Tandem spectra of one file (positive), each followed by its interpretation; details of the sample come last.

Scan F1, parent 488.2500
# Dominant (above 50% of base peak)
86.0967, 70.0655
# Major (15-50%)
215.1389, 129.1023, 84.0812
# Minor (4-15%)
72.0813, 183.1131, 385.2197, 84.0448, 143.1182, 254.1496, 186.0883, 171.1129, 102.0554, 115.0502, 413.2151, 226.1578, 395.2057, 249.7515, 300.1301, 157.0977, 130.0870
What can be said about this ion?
Tentative composition C24H34N5O6+. Another ion of the same compound would help confirm this. Confidence 0.68. Observed at 0.6 min.
Annotated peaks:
300.1301: C11H18N5O5+ loss of C13H16O
254.1496: C12H20N3O3+
215.1389: C10H19N2O3+
186.0883: C7H12N3O3+
183.1131: C9H15N2O2+
171.1129: C8H15N2O2+
157.0977: C7H13N2O2+
143.1182: C7H15N2O+
130.0870: C6H12NO2+
129.1023: C6H13N2O+
115.0502: C4H7N2O2+
102.0554: C4H8NO2+
86.0967: C5H12N+
84.0812: C5H10N+
84.0448: C4H6NO+
72.0813: C4H10N+
70.0655: C4H8N+

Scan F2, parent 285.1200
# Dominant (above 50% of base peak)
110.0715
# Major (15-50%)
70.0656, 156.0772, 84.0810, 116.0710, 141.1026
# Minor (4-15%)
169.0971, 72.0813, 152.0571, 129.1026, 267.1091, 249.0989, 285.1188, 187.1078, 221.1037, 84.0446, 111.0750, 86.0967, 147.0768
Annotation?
Tentatively Histidylglutamic acid, NC(Cc1c[nH]cn1)C(=O)NC(CCC(=O)O)C(=O)O or a related isomer (C11H16N4O5, [M+H]+). Likely class: Carboxylic acids and derivatives. Confidence 0.51. Observed at 0.3 min.
Candidates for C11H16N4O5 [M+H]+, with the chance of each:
0.12 Histidylglutamic acid, NC(Cc1c[nH]cn1)C(=O)NC(CCC(=O)O)C(=O)O
0.88 not listed
Annotated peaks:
285.1188: precursor
267.1091: C11H15N4O4+ loss of H2O
249.0989: C11H13N4O3+ loss of 2 H2O
221.1037: C10H13N4O2+ loss of CH2O2 + H2O
187.1078: C8H15N2O3+ loss of C3H2N2O2
169.0971: C8H13N2O2+ loss of C3H4N2O3
156.0772: C6H10N3O2+ loss of C5H7NO3
147.0768: C5H11N2O3+ loss of C6H6N2O2
141.1026: C7H13N2O+ loss of C4H4N2O4
129.1026: C6H13N2O+ loss of C5H4N2O4
116.0710: C5H10NO2+ loss of C6H7N3O3
110.0715: C5H8N3+ loss of C6H9NO5
86.0967: C5H12N+ loss of C6H5N3O5
84.0810: C5H10N+
84.0446: C4H6NO+
72.0813: C4H10N+
70.0656: C4H8N+

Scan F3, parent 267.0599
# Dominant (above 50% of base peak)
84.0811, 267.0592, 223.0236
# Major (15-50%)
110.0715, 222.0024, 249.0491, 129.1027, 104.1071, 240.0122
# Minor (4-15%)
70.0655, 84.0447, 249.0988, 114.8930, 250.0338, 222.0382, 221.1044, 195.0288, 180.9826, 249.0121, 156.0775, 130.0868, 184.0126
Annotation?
Precursor loses NH3 to 250.0338, H2O to 249.0491, C2H7N to 222.0024. Fragments with one fitting formula: 84.0811 C5H10N+, 84.0447 C4H6NO+, 70.0655 C4H8N+. Commonly read as 84.0811 (lysine or pipecolate immonium), though other structures fit. No confident formula. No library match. Observed at 0.2 min.

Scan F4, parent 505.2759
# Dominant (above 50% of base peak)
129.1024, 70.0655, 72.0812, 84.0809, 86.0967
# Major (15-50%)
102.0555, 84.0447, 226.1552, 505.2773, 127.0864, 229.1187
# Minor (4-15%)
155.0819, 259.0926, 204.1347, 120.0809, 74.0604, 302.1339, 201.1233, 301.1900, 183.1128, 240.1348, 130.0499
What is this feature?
Ion C24H37N6O6+, likely [M+H]+ of C24H36N6O6; structure open. Likely class: Polypeptides. Confidence 0.90. Observed at 0.6 min.
Candidates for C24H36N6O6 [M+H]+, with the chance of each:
0.16 NCCCCC(NC(=O)C1CCCN1C(=O)CNC(=O)C(N)Cc1ccccc1)C(=O)NCC(=O)O (in silico)
0.84 not listed
Annotated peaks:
505.2773: precursor
259.0926: C10H15N2O6+
240.1348: C11H18N3O3+
229.1187: C10H17N2O4+
226.1552: C11H20N3O2+
204.1347: C8H18N3O3+
201.1233: C9H17N2O3+
183.1128: C9H15N2O2+
155.0819: C7H11N2O2+
130.0499: C5H8NO3+
129.1024: C6H13N2O+
127.0864: C6H11N2O+
120.0809: C8H10N+
102.0555: C4H8NO2+
86.0967: C5H12N+
84.0809: C5H10N+
84.0447: C4H6NO+
74.0604: C3H8NO+
72.0812: C4H10N+
70.0655: C4H8N+

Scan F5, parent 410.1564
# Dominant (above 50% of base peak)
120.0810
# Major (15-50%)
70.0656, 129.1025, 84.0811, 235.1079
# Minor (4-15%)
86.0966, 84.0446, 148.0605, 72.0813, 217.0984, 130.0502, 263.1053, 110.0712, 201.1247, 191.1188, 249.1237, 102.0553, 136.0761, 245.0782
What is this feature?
Tentatively Phe-Asp-Glu, NC(Cc1ccccc1)C(=O)NC(CC(=O)O)C(=O)NC(CCC(=O)O)C(=O)O or a related isomer (C18H23N3O8, [M+H]+). Likely class: Polypeptides. Confidence 0.52. Observed at 0.6 min.
Candidates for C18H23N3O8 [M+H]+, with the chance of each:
0.15 Phe-Asp-Glu, NC(Cc1ccccc1)C(=O)NC(CC(=O)O)C(=O)NC(CCC(=O)O)C(=O)O
0.85 not listed
Annotated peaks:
249.1237: C13H17N2O3+ loss of C5H7NO5
245.0782: C9H13N2O6+ loss of C9H11NO2
235.1079: C12H15N2O3+ loss of C6H9NO5
217.0984: C12H13N2O2+ loss of C6H11NO6
201.1247: C9H17N2O3+
191.1188: C11H15N2O+
148.0605: C5H10NO4+
136.0761: C8H10NO+
130.0502: C5H8NO3+
129.1025: C6H13N2O+
120.0810: C8H10N+
110.0712: C5H8N3+
102.0553: C4H8NO2+
86.0966: C5H12N+
84.0811: C5H10N+
84.0446: C4H6NO+
72.0813: C4H10N+
70.0656: C4H8N+

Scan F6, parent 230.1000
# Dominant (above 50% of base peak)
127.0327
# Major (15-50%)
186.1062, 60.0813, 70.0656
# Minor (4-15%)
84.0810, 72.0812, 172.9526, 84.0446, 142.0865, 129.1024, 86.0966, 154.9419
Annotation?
Composition C8H17NNaO5+; not identified further. Another ion of the same compound would help confirm this. Observed at 0.3 min.

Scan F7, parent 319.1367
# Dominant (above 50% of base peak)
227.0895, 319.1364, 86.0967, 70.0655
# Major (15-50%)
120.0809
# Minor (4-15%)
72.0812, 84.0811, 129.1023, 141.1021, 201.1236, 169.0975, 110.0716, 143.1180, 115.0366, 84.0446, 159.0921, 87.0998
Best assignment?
Fragments with one fitting formula: 169.0975 C8H13N2O2+, 159.0921 C10H11N2+, 143.1180 C7H15N2O+, 129.1023 C6H13N2O+, 120.0809 C8H10N+, 110.0716 C5H8N3+, 86.0967 C5H12N+, 84.0811 C5H10N+, 84.0446 C4H6NO+, 72.0812 C4H10N+, 70.0655 C4H8N+. Commonly read as 120.0809 (phenylalanine immonium), 86.0967 (leucine or isoleucine immonium), 70.0655 (proline immonium), though other structures fit. No confident formula. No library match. Observed at 0.6 min.

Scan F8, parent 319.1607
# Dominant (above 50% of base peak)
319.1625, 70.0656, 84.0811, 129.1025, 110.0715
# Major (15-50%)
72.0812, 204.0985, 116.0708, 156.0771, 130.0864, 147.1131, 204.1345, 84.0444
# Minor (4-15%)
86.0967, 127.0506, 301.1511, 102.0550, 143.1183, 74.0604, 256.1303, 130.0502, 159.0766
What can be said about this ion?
Tentative composition C12H23N4O6+. Confidence 0.71. Observed at 0.3 min.
Candidates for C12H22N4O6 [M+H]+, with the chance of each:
0.47 aspartylglycyllysine, NCCCCC(NC(=O)CNC(=O)C(N)CC(=O)O)C(=O)O
0.53 not listed
Annotated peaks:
319.1625: precursor
301.1511: C12H21N4O5+ loss of H2O
256.1303: C11H18N3O4+ loss of CH5NO2
204.1345: C8H18N3O3+ loss of C4H5NO3
204.0985: C7H14N3O4+ loss of C5H9NO2
159.0766: C6H11N2O3+ loss of C6H12N2O3
156.0771: C6H10N3O2+ loss of C6H13NO4
147.1131: C6H15N2O2+ loss of C6H8N2O4
143.1183: C7H15N2O+ loss of C5H8N2O5
130.0864: C6H12NO2+ loss of C6H11N3O4
130.0502: C5H8NO3+ loss of C7H15N3O3
129.1025: C6H13N2O+ loss of C6H10N2O5
127.0506: C5H7N2O2+ loss of C7H16N2O4
116.0708: C5H10NO2+
110.0715: C5H8N3+
102.0550: C4H8NO2+
86.0967: C5H12N+
84.0811: C5H10N+
84.0444: C4H6NO+
74.0604: C3H8NO+
72.0812: C4H10N+
70.0656: C4H8N+

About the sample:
Species: Mus musculus
Acquired on: Q Exactive
Sample: material: jejunum; method: reverse phase C18, positive ESI, Q Exactive; extract: methanol-water (1:1)
Project: ABX 3D Mouse Plates 1-16
MassIVE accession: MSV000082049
